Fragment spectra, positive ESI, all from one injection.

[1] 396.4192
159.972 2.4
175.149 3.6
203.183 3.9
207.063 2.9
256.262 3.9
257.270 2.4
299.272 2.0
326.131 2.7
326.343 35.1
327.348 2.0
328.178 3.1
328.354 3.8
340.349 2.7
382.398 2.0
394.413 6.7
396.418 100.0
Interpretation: Tentatively N-decylhexadecanamide, CCCCCCCCCCCCCCCC(=O)NCCCCCCCCCC or a related isomer (C26H53NO, [M+H]+). Likely class: Fatty Acyls. Confidence 0.50. tR 641 s.
Peaks: 256.262 = C16H34NO+ (C10H20 lost) | 326.343 = C21H44NO+ (C5H10 lost)
Chance of each structure for C26H53NO [M+H]+: N-decylhexadecanamide, CCCCCCCCCCCCCCCC(=O)NCCCCCCCCCC: 0.17 | amylamine-C21:0, CCCCCCCCCCCCCCCCCCCCC(=O)NCCCCC: 0.15 | something else: 0.68

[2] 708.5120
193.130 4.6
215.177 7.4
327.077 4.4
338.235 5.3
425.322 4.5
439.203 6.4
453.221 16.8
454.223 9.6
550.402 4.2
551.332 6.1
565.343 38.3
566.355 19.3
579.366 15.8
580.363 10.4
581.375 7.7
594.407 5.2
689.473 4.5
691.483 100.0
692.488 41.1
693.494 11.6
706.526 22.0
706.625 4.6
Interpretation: Precursor loses NH3 to 691.483. Formula candidates: C46H66N3O3+ (score 0.13, explains 56%). tR 638 s.

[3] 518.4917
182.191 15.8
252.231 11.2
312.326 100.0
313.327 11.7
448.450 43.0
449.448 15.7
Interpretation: Ion formula probably C34H64NO2+. A better scan would help confirm this. Confidence 0.79. tR 641 s.
Peaks: 182.191 = C12H24N+ | 252.231 = C16H30NO+ | 312.326 = C20H42NO+ | 448.450 = C30H58NO+ (C4H6O lost)

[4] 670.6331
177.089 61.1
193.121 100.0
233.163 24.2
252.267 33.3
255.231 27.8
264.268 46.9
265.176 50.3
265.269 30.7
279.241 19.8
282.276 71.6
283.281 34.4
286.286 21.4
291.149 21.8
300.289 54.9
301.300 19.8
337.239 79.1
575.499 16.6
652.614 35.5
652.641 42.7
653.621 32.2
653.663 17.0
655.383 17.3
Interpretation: Ion formula probably C41H84NO5+. tR 641 s.

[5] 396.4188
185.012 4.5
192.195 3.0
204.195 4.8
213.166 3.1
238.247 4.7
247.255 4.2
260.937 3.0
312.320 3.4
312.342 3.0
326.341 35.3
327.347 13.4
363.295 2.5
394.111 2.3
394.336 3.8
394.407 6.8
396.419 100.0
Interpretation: Ion formula probably C26H54NO+. tR 642 s.

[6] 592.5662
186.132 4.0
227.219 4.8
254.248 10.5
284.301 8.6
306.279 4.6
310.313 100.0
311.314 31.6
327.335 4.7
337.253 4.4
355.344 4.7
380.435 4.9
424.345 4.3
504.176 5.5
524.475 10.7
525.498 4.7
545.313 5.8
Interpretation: Ion formula probably C38H74NO3+. tR 648 s.

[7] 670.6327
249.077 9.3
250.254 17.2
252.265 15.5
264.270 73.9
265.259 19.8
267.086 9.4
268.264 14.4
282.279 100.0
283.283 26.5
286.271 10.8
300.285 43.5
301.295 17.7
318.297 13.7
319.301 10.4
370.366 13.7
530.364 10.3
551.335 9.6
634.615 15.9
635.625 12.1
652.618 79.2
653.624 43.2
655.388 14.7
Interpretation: Composition C41H84NO5+; not identified further. A better scan would help confirm this. tR 644 s.

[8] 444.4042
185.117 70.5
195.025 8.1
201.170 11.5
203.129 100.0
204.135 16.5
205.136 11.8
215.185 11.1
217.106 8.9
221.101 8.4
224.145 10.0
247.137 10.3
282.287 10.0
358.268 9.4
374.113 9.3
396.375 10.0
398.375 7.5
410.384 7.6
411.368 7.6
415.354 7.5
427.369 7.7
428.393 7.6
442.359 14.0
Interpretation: Ion formula probably C26H54NO4+. tR 608 s.

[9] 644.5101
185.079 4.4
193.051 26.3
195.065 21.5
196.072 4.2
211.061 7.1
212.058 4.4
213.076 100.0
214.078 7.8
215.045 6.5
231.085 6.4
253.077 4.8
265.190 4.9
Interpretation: Ion formula probably C36H70NO8+. A better scan would help confirm this. Confidence 0.69. tR 621 s.
Peaks: 195.065 = C10H11O4+ | 211.061 = C10H11O5+ | 213.076 = C10H13O5+ | 231.085 = C10H15O6+

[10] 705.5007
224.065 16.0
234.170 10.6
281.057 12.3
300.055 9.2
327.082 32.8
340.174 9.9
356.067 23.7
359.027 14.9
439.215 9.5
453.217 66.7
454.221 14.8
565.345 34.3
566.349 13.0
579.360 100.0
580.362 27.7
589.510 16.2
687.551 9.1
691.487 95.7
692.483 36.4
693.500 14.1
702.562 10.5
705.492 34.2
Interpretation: Ion formula probably C45H70O4P+. A better scan would help confirm this. Confidence 0.77. tR 657 s.
Peaks: 453.217 = C27H34O4P+ | 565.345 = C35H50O4P+ (C10H20 lost) | 579.360 = C36H52O4P+ (C9H18 lost) | 691.487 = C44H68O4P+ (CH2 lost) | 705.492 = C45H70O4P+ (precursor)
Chance of each structure for C45H69O4P [M+H]+: tris(2-nonylphenyl) phosphate, CCCCCCCCCc1ccccc1OP(=O)(Oc1ccccc1CCCCCCCCC)Oc1ccccc1CCCCCCCCC: 0.15 | tris(4-nonylphenyl) phosphate, CCCCCCCCCc1ccc(OP(=O)(Oc2ccc(CCCCCCCCC)cc2)Oc2ccc(CCCCCCCCC)cc2)cc1: 0.04 | something else: 0.81

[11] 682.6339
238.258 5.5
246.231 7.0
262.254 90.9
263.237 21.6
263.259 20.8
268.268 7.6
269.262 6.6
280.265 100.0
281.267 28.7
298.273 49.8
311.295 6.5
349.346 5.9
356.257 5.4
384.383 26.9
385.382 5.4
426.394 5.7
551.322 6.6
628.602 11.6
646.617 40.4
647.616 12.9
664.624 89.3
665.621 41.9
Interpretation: Composition C42H84NO5+; not identified further. A better scan would help confirm this. tR 628 s.

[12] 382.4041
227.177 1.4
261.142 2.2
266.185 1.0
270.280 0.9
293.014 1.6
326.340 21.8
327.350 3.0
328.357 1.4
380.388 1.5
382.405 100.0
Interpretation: Composition C25H52NO+; not identified further. A better scan would help confirm this. tR 629 s.

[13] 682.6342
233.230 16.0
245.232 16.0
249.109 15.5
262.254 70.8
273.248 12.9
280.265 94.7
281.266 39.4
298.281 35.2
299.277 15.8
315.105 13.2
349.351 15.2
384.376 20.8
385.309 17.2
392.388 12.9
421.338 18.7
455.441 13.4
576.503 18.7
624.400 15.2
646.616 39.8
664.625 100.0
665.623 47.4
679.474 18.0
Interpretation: Tentatively the lipid Cer 42:1;O4 (C42H83NO5, [M+H]+). Much of the strong signal is not assigned to this ion. tR 622 s.

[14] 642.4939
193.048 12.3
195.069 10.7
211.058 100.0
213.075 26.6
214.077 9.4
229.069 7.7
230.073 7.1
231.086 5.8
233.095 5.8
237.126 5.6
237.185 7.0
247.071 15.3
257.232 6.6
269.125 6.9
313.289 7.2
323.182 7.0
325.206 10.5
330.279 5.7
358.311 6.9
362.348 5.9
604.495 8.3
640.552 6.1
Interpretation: Ion formula probably C36H68NO8+. This ion alone may not settle the call. Much of the strong signal is not assigned to this ion. tR 626 s.

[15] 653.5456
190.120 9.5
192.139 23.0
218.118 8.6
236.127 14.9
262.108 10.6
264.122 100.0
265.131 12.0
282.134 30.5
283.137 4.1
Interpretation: Ion formula probably C38H73N2O6+. This ion alone may not settle the call. Confidence 0.73. tR 632 s.
Peaks: 218.118 = C13H16NO2+ | 236.127 = C13H18NO3+ | 262.108 = C14H16NO4+ | 264.122 = C14H18NO4+ | 265.131 = C14H19NO4+• | 282.134 = C14H20NO5+

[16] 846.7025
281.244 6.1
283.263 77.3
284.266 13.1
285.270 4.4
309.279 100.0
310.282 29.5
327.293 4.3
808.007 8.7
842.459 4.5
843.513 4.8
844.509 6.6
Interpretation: C48H96NO10+; most likely C48H92O10 as [M+NH4]+. No structure assigned. Likely class: Glycerolipids. Confidence 0.87. tR 615 s.
Peaks: 283.263 = C18H35O2+ | 309.279 = C20H37O2+
Chance of each structure for C48H92O10 [M+NH4]+: CCCCCCCCC=CCCCCCCCC(=O)OCCOCCOCCOCCOCCOCCOCCOC(=O)CCCCCCCCCCCCCCC (in silico): 0.22 | something else: 0.78

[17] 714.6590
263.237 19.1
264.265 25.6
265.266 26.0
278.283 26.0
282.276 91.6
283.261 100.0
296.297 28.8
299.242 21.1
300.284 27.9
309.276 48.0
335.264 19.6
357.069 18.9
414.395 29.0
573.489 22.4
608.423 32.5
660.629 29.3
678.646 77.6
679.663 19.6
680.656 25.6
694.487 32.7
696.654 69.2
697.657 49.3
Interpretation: Composition C43H88NO6+; not identified further. A better scan would help confirm this. tR 656 s.

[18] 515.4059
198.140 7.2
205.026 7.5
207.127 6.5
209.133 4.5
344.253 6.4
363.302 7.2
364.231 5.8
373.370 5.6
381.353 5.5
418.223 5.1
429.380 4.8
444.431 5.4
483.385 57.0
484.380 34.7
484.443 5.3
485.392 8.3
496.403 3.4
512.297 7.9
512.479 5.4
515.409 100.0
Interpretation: Ion formula probably C31H56NaO4+. A better scan would help confirm this. tR 632 s.

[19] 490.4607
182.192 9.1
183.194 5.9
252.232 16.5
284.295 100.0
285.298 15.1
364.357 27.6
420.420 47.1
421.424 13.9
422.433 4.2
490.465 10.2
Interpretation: Ion formula probably C32H60NO2+. A better scan would help confirm this. Confidence 0.78. tR 610 s.
Peaks: 252.232 = C16H30NO+ | 284.295 = C18H38NO+ | 364.357 = C24H46NO+ (C8H14O lost) | 420.420 = C28H54NO+ (C4H6O lost) | 422.433 = C28H56NO+ (C4H4O lost) | 490.465 = C32H60NO2+ (precursor)

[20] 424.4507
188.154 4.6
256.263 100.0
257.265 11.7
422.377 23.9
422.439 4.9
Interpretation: Tentatively N-dodecylhexadecanamide, CCCCCCCCCCCCCCCC(=O)NCCCCCCCCCCCC or a related isomer (C28H57NO, [M+H]+). A better scan would help confirm this. Confidence 0.66. tR 642 s.
Peaks: 256.263 = C16H34NO+ (C12H24 lost)
Chance of each structure for C28H57NO [M+H]+: N-dodecylhexadecanamide, CCCCCCCCCCCCCCCC(=O)NCCCCCCCCCCCC: 0.66 | something else: 0.34

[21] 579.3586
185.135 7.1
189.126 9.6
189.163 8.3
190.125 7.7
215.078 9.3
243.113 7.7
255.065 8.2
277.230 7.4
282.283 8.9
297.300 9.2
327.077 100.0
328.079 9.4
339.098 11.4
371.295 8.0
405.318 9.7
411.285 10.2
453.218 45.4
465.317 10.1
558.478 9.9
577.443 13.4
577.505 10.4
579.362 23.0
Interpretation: Ion formula probably C36H52O4P+. Confidence 0.52. tR 633 s.
Peaks: 189.163 = C14H21+ | 327.077 = C18H16O4P+ | 453.218 = C27H34O4P+ (C9H18 lost) | 465.317 = C34H41O+ (C2H11O3P lost) | 579.362 = C36H52O4P+ (precursor)
Chance of each structure for C36H51O4P [M+H]+: bis(2-nonylphenyl) phenyl phosphate, CCCCCCCCCc1ccccc1OP(=O)(Oc1ccccc1)Oc1ccccc1CCCCCCCCC: 0.19 | bis(4-nonylphenyl) phenyl phosphate, CCCCCCCCCc1ccc(OP(=O)(Oc2ccccc2)Oc2ccc(CCCCCCCCC)cc2)cc1: 0.06 | something else: 0.75

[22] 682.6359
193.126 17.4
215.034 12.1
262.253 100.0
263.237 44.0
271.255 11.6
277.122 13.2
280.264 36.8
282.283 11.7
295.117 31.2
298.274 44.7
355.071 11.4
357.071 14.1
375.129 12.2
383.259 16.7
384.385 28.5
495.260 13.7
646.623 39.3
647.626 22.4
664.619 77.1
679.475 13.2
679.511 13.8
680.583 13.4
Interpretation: Ion formula probably C42H84NO5+. tR 619 s.

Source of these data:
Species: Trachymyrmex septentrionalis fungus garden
Instrument: maXis
Study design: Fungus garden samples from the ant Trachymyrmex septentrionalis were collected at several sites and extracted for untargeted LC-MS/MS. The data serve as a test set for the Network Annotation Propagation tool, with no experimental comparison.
Method: C18 reversed phase, ESI, maXis Q-TOF
Extract: dichloromethane/methanol
Material: fungus garden
Title: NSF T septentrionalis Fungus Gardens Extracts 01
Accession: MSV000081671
